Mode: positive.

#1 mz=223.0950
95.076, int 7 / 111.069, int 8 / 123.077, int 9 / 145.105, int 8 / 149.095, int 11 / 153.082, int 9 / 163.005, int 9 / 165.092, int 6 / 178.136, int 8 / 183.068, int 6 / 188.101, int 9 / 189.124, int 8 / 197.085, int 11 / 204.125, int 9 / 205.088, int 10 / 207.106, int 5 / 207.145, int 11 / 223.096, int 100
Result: Tentative composition C10H16NaO4+. A better scan would help confirm this. Elutes at 1.9 min.

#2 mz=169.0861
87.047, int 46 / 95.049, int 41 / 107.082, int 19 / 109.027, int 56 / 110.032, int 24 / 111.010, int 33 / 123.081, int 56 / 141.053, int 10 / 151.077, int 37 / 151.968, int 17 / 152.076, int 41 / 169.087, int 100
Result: Ion C9H13O3+, likely [M+H]+ of C9H12O3; structure open. Elutes at 1.9 min.
Fragment ions: 95.049 C6H7O+ (loss of C3H6O2); 109.027 C6H5O2+ (loss of C3H8O); 123.081 C8H11O+ (loss of CH2O2); 141.053 C7H9O3+ (loss of C2H4); 151.077 C9H11O2+ (loss of H2O); 169.087 C9H13O3+ precursor
Chance of each structure for C9H12O3 [M+H]+: Salinilactone E, CC(C)C(=O)C12CC1COC2=O 0.14; 5-butyl-2-oxo-3H-furan-3-carbaldehyde, CCCCC1=CC(C=O)C(=O)O1 0.04; not listed 0.82

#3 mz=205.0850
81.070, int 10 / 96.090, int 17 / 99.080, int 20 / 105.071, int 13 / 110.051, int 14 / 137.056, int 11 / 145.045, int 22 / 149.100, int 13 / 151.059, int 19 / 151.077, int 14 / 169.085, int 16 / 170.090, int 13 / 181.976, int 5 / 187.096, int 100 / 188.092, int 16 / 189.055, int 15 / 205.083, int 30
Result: Tentative composition C10H14NaO3+. This ion alone may not settle the call. Much of the strong signal is not assigned to this ion. Elutes at 1.9 min.

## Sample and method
Mass spectrometer: maXis
Method: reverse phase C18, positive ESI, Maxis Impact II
Run type: blank
Title: Lululemon clothes study
MassIVE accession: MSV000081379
